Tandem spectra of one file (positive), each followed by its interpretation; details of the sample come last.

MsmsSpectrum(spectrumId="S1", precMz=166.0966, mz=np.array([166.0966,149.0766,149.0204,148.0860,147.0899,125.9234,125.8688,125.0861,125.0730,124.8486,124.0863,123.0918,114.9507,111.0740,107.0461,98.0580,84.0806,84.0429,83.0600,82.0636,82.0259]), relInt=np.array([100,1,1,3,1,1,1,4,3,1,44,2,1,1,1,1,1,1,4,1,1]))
Likely formula C8H11N3O ([M+H]+, ion C8H12N3O+). A better scan would help confirm this. (p = 0.88). Observed at 9.4 min.
Fragment ions: 83.0600 = C4H7N2+ loss of C4H5NO | 123.0918 = C7H11N2+ loss of HNCO | 124.0863 = C6H10N3+ loss of C2H2O | 148.0860 = C8H10N3+ loss of H2O | 166.0966 = C8H12N3O+ precursor

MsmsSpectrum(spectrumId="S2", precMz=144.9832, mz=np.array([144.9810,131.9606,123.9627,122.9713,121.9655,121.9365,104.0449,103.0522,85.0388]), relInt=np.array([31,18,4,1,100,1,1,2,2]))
Best ion formula, uncertain: C5H2N2NaS+. A better scan would help confirm this. Some main peaks are unassigned, so the spectrum may be mixed. Observed at 10.1 min.

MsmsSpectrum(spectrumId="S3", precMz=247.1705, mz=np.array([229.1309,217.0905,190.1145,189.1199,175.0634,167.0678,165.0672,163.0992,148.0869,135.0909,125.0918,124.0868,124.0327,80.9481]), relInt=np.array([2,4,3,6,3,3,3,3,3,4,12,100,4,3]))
Best ion formula, uncertain: C16H23O2+. A better scan would help confirm this. Observed at 9.5 min.

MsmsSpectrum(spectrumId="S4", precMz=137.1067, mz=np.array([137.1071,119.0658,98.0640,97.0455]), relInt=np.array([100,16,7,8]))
Best ion formula, uncertain: C8H13N2+. A better scan would help confirm this. Observed at 9.8 min.

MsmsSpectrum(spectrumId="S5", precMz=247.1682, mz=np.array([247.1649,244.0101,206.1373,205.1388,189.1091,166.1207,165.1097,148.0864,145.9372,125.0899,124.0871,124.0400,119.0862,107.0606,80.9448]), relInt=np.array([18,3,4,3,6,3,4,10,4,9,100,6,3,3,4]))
Best ion formula, uncertain: C16H23O2+. A better scan would help confirm this. (p = 0.86). Observed at 9.9 min.

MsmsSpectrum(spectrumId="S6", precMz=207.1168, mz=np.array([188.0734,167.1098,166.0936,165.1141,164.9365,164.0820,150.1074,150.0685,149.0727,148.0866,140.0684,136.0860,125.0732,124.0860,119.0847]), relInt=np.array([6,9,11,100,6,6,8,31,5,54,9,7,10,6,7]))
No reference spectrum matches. No formula scored well. Observed at 9.4 min.

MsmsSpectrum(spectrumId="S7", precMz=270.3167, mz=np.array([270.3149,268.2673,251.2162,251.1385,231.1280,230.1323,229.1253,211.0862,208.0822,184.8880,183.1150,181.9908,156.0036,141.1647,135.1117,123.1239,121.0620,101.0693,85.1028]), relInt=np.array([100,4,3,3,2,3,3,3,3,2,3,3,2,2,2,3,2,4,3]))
Ion formula C18H40N+; adduct and structure open. A better scan would help confirm this. Observed at 9.4 min.

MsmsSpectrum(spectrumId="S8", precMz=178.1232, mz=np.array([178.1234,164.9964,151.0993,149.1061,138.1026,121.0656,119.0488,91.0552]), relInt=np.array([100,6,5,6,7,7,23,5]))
Likely formula C11H15NO ([M+H]+, ion C11H16NO+). A better scan would help confirm this. (p = 0.90). Observed at 9.9 min.
Fragment ions: 119.0488 = C8H7O+ loss of C3H9N | 151.0993 = C9H13NO+• | 178.1234 = C11H16NO+ precursor

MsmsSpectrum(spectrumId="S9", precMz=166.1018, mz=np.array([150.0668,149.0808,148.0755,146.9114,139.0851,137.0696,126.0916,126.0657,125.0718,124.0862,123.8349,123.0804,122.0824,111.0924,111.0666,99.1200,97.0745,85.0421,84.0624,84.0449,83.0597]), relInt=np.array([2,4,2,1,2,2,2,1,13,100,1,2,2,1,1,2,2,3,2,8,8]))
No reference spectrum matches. No formula scored well. Observed at 9.4 min.

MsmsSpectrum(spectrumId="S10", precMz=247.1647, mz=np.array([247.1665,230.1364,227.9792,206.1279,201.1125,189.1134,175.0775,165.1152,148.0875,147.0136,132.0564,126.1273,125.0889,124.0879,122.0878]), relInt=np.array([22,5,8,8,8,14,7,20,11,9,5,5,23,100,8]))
Best ion formula, uncertain: C11H23N2O4+. (p = 0.61). Observed at 9.5 min.
Fragment ions: 126.1273 = C8H16N+ | 148.0875 = C10H12O+• | 165.1152 = C10H15NO+• | 201.1125 = C10H17O4+ loss of CH6N2 | 247.1665 = C11H23N2O4+ precursor

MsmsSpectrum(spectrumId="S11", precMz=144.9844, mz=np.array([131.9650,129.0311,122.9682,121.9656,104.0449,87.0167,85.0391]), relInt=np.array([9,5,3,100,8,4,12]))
Reads as inorganic or metal-containing ion. A better scan would help confirm this. (p = 0.56). Observed at 9.6 min.

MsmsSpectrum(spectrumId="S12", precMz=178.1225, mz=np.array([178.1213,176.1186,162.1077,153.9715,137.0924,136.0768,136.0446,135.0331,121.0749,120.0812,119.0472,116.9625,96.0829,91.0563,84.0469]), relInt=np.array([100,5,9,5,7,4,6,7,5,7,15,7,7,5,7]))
Best ion formula, uncertain: C11H16NO+. Observed at 9.4 min.

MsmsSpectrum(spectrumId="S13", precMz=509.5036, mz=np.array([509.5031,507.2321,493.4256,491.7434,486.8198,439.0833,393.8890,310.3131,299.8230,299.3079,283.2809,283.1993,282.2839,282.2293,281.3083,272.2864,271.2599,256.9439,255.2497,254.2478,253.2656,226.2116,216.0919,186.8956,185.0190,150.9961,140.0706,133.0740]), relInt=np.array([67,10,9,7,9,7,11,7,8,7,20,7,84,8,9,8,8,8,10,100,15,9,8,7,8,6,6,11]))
Best ion formula, uncertain: C32H65N2O2+. A better scan would help confirm this. Observed at 9.7 min.

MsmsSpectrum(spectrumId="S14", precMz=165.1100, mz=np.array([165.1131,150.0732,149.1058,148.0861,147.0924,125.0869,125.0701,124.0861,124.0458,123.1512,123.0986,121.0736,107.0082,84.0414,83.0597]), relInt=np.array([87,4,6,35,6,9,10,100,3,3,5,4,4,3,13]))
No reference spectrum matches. No formula scored well. Low-mass fragments fit 83.0597 C4H7N2+. Observed at 9.5 min.

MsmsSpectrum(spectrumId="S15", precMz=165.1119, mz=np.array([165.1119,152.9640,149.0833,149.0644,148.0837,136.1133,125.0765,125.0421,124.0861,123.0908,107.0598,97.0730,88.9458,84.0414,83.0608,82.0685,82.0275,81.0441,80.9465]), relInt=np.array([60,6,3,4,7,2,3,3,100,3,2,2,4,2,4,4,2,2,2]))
Best ion formula, uncertain: C6H14N4Na+. The call may need more than this one scan. (p = 0.67). Observed at 9.9 min.
Fragment ions: 83.0608 = C4H7N2+ loss of C2H7N2Na | 124.0861 = C6H10N3+ loss of H4NNa | 148.0837 = C6H11N3Na+ loss of NH3 | 165.1119 = C6H14N4Na+ precursor

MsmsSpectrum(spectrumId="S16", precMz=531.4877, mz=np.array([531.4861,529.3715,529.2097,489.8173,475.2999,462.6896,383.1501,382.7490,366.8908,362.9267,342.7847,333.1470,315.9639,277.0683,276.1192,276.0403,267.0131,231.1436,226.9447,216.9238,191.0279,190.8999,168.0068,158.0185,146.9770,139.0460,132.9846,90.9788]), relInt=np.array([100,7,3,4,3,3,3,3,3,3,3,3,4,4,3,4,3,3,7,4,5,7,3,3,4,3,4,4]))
Best ion formula, uncertain: C32H64N2NaO2+. Another ion of the same compound would help confirm this. Observed at 9.7 min.

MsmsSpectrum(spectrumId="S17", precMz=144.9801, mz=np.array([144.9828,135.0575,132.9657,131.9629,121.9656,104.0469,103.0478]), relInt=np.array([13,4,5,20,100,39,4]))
Reads as inorganic or metal-containing ion. A better scan would help confirm this. (p = 0.51). Observed at 9.6 min.

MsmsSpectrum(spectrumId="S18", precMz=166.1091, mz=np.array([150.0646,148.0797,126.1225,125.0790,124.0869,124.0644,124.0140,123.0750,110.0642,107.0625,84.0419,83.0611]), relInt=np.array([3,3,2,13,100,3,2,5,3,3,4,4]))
Best ion formula, uncertain: C7H12N5+. The call may need more than this one scan. (p = 0.84). Observed at 10.0 min.
Fragment ions: 83.0611 = C4H7N2+ loss of C3H5N3 | 124.0869 = C6H10N3+ loss of CH2N2
Possible structures for C7H11N5 [M+H]+ (probability): 2-(4,6-dimethylpyrimidin-2-yl)guanidine, Cc1cc(C)nc(N=C(N)N)n1 (0.15) | 2-(2,6-dimethylpyrimidin-4-yl)guanidine, Cc1cc(N=C(N)N)nc(C)n1 (0.06) | none of these (0.79)

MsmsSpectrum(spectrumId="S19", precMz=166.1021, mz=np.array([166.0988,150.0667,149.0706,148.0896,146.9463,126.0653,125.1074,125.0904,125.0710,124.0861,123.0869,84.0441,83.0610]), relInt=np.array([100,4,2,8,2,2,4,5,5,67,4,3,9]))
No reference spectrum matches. No formula scored well. Observed at 9.7 min.

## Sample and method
Sample origin: Homo sapiens
MS platform: maXis
Study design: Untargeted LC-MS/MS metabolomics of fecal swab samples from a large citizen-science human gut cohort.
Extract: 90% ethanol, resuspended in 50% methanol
Clinical group: unhealthy (not otherwise specified)
Material: feces
Study: AmericanGut3K dataset
Tags: Fecal
